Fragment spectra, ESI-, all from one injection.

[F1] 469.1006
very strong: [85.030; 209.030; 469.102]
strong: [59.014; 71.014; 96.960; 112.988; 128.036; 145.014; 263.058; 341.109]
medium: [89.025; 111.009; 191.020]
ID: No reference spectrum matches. Candidate ion formulas, none certain: C22H21N4O4S2- (score 0.10, explains 94%). By mass alone: 145.014 C5H5O5-, 128.036 C5H6NO3-, 111.009 C5H3O3-, 89.025 C3H5O3-, 85.030 C4H5O2-, 71.014 C3H3O2-, 59.014 C2H3O2-. Energy setting: 27.5.

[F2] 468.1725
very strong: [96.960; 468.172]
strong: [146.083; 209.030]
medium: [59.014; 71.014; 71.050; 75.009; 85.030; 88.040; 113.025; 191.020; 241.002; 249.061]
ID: Likely formula C18H31NO13 ([M-H]-, ion C18H30NO13-). Estimated probability 0.95. Energy setting: 27.5.
Peak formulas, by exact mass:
59.014: C2H3O2-
71.014: C3H3O2-
71.050: C4H7O-
75.009: C2H3O3-
85.030: C4H5O2-
88.040: C3H6NO2-
113.025: C5H5O3-
146.083: C6H12NO3-
191.020: C6H7O7-
209.030: C6H9O8-
249.061: C9H13O8-
468.172: C18H30NO13- (precursor)

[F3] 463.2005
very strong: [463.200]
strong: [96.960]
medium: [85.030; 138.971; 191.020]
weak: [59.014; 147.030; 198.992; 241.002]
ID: Likely formula C21H36O9S ([M-H]-, ion C21H35O9S-). Estimated probability 0.82. Energy setting: 27.5.
Peak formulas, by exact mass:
59.014: C2H3O2-
85.030: C4H5O2-
96.960: HO4S-
138.971: C2H3O5S-
147.030: C5H7O5-
191.020: C6H7O7-
198.992: C4H7O7S-
241.002: C6H9O8S-
463.200: C21H35O9S- (precursor)

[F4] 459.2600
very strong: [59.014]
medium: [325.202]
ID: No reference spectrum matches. Candidate ion formulas, none certain: C23H39O9- (score 0.73, explains 87%); C24H35N4O5- (score 0.24, explains 94%). Assuming C23H39O9-: fragments: 325.202 C18H29O5-, 59.014 C2H3O2-. Energy setting: 27.5.

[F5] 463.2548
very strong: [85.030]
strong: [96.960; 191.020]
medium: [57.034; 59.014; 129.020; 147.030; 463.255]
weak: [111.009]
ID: Ion formula probably C22H39O10-. Estimated probability 0.59. Energy setting: 27.5.
Peak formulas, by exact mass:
57.034: C3H5O-
59.014: C2H3O2-
85.030: C4H5O2-
111.009: C5H3O3-
129.020: C5H5O4-
147.030: C5H7O5-
191.020: C6H7O7-
463.255: C22H39O10- (precursor)

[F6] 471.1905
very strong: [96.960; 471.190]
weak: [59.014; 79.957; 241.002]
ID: Ion formula probably C19H35O11S-. Estimated probability 0.51. Energy setting: 27.5.
Peak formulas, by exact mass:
59.014: C2H3O2-
96.960: HO4S-
241.002: C6H9O8S-
471.190: C19H35O11S- (precursor)

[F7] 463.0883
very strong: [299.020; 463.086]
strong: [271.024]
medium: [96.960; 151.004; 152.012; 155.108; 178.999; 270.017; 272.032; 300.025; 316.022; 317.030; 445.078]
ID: Tentatively Myricitrin, CC1OC(Oc2c(-c3cc(O)c(O)c(O)c3)oc3cc(O)cc(O)c3c2=O)C(O)C(O)C1O or a related isomer (C21H20O12, [M-H]-). Estimated probability 0.57. Energy setting: 27.5.
Chance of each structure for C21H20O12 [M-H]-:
Myricitrin, CC1OC(Oc2c(-c3cc(O)c(O)c(O)c3)oc3cc(O)cc(O)c3c2=O)C(O)C(O)C1O: 0.13
something else: 0.87
Peak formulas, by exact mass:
152.012: C7H4O4-•
316.022: C15H8O8-•
317.030: C15H9O8-
445.078: C21H17O11- loss of H2O
463.086: C21H19O12- (precursor)

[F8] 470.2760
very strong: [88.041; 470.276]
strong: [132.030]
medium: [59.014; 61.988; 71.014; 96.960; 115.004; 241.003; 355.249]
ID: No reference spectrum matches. Candidate ion formulas, none certain: C24H40NO8- (score 0.78, explains 82%). Assuming C24H40NO8-: peaks explained: 355.249 C20H35O5-, 132.030 C4H6NO4-, 115.004 C4H3O4-, 88.041 C3H6NO2-, 71.014 C3H3O2-, 59.014 C2H3O2-. Energy setting: 27.5.

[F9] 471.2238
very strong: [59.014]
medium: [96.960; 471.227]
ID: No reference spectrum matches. Candidate ion formulas, none certain: C24H39O5S2- (score 0.14, explains 94%). By mass alone: 59.014 C2H3O2-. Energy setting: 27.5.

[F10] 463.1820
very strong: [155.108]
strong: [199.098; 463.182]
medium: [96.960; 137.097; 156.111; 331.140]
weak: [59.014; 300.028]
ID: Ion formula probably C20H31O12-. Estimated probability 0.51. Energy setting: 27.5.
Peak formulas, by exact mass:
59.014: C2H3O2-
137.097: C9H13O-
155.108: C9H15O2-
199.098: C10H15O4-
331.140: C15H23O8-
463.182: C20H31O12- (precursor)

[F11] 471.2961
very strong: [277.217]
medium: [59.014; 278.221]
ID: Likely formula C25H44O8 ([M-H]-, ion C25H43O8-). Estimated probability 0.72. Energy setting: 27.5.
Peak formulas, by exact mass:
59.014: C2H3O2-
277.217: C18H29O2-

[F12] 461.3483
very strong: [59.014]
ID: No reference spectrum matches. Candidate ion formulas, none certain: C25H49O7- (score 0.70, explains 77%); C26H45N4O3- (score 0.13, explains 93%). By mass alone: 59.014 C2H3O2-. Energy setting: 27.5.

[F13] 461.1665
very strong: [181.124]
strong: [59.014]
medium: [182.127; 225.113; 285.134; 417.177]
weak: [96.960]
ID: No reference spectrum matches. Candidate ion formulas, none certain: C20H29O12- (score 0.87, explains 81%). Assuming C20H29O12-: fragments: 417.177 C19H29O10-, 285.134 C14H21O6-, 225.113 C12H17O4-, 181.124 C11H17O2-, 59.014 C2H3O2-. Precursor loses CO2 to 417.177, C6H8O6 to 285.134. Energy setting: 27.5.

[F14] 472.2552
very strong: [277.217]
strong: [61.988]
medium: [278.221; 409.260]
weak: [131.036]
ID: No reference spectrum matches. No confident formula. Energy setting: 27.5.

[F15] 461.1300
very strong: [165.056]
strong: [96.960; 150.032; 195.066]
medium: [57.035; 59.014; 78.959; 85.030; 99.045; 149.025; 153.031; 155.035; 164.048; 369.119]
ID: Ion formula probably C19H25O13-. Estimated probability 0.77. Energy setting: 27.5.
Peak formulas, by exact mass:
57.035: C3H5O-
59.014: C2H3O2-
85.030: C4H5O2-
99.045: C5H7O2-
149.025: C8H5O3-
150.032: C8H6O3-•
155.035: C7H7O4-
164.048: C9H8O3-•
165.056: C9H9O3-
195.066: C10H11O4-
369.119: C17H21O9- loss of C2H4O4

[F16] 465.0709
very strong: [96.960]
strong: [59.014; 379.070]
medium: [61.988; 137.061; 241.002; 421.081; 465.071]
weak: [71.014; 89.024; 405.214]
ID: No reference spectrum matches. Candidate ion formulas, none certain: C17H21O13S- (score 0.71, explains 89%). Top candidate: [M-H]- of C17H22O13S. Assuming C17H21O13S-: fragments: 421.081 C16H21O11S-, 379.070 C14H19O10S-, 241.002 C6H9O8S-, 137.061 C8H9O2-, 96.960 HO4S-, 89.024 C3H5O3-, 71.014 C3H3O2-, 59.014 C2H3O2-. Precursor loses C3H2O3 to 379.070. Energy setting: 27.5.

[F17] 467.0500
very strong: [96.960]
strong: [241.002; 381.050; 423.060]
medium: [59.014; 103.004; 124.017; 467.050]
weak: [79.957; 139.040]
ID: Ion formula probably C16H19O14S-. Estimated probability 0.70. Energy setting: 27.5.
Peak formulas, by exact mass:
59.014: C2H3O2-
96.960: HO4S-
103.004: C3H3O4-
139.040: C7H7O3-
241.002: C6H9O8S-
381.050: C13H17O11S- loss of C3H2O3
423.060: C15H19O12S- loss of CO2
467.050: C16H19O14S- (precursor)

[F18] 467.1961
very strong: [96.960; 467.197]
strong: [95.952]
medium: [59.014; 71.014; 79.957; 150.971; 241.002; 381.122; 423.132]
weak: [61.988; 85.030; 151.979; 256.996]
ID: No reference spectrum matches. Candidate ion formulas, none certain: C21H31N4O6S- (score 0.09, explains 82%). By mass alone: 71.014 C3H3O2-, 59.014 C2H3O2-. Energy setting: 27.5.

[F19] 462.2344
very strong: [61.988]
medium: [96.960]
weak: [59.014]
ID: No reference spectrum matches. Candidate ion formulas, none certain: C21H36NO10- (score 0.77, explains 73%); C22H40NO5S2- (score 0.18, explains 86%). Energy setting: 27.5.

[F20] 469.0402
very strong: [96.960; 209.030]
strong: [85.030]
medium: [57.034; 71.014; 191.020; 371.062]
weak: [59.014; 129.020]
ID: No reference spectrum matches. No confident formula. By mass alone: 85.030 C4H5O2-, 71.014 C3H3O2-, 57.034 C3H5O-. Energy setting: 27.5.

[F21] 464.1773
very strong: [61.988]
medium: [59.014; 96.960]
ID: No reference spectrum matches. Candidate ion formulas, none certain: C20H34NO7S2- (score 0.16, explains 95%). By mass alone: 59.014 C2H3O2-. Energy setting: 27.5.

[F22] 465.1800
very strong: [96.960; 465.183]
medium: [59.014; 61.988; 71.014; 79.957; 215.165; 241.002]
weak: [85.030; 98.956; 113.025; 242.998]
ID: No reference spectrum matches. Candidate ion formulas, none certain: C21H29N4O6S- (score 0.30, explains 95%). By mass alone: 71.014 C3H3O2-, 59.014 C2H3O2-. Energy setting: 27.5.

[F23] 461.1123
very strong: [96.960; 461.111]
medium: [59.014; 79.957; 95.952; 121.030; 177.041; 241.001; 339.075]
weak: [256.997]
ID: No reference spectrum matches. Candidate ion formulas, none certain: C20H21N4O7S- (score 0.27, explains 100%). By mass alone: 59.014 C2H3O2-. Energy setting: 27.5.

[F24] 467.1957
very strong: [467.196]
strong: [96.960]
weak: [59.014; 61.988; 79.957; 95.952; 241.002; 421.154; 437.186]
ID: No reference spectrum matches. Candidate ion formulas, none certain: C21H31N4O6S- (score 0.18, explains 97%). By mass alone: 59.014 C2H3O2-. Energy setting: 27.5.

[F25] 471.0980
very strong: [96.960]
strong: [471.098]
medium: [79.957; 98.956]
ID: Likely formula C20H24O11S ([M-H]-, ion C20H23O11S-). Estimated probability 0.71. Energy setting: 27.5.
Peak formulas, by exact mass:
96.960: HO4S-
471.098: C20H23O11S- (precursor)

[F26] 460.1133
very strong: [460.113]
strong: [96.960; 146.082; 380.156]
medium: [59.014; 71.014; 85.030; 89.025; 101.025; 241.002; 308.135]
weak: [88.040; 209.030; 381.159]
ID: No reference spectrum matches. No confident formula. By mass alone: 146.082 C6H12NO3-, 101.025 C4H5O3-, 89.025 C3H5O3-, 88.040 C3H6NO2-, 85.030 C4H5O2-, 71.014 C3H3O2-, 59.014 C2H3O2-. Energy setting: 27.5.

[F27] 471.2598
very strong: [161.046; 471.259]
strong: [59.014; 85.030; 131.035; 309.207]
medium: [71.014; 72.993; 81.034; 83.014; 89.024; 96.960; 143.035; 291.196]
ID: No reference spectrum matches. Candidate ion formulas, none certain: C24H39O9- (score 0.86, explains 85%). Assuming C24H39O9-: fragments: 309.207 C18H29O4-, 291.196 C18H27O3-, 161.046 C6H9O5-, 143.035 C6H7O4-, 131.035 C5H7O4-, 89.024 C3H5O3-, 85.030 C4H5O2-, 83.014 C4H3O2-, 81.034 C5H5O-, 72.993 C2HO3-, 71.014 C3H3O2-, 59.014 C2H3O2-. Precursor loses C6H10O5 to 309.207, C6H12O6 to 291.196. Energy setting: 27.5.

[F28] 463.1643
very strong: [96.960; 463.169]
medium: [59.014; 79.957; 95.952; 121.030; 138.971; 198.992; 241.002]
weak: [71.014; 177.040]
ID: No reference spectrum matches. Candidate ion formulas, none certain: C21H27N4O6S- (score 0.29, explains 92%). By mass alone: 59.014 C2H3O2-. Energy setting: 27.5.

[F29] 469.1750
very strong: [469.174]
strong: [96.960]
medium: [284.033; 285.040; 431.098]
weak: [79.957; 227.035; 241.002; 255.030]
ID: Likely formula C19H34O11S ([M-H]-, ion C19H33O11S-). Estimated probability 0.88. Energy setting: 27.5.
Peak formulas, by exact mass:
96.960: HO4S-
227.035: C13H7O4-
241.002: C6H9O8S-
469.174: C19H33O11S- (precursor)

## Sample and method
Organism listed for the study: Pithecellobium dulce
Mass spectrometer: Q Exactive
Title: Reference metabolome of Pithecellobium dulce, several tissues, redundant spectra removed
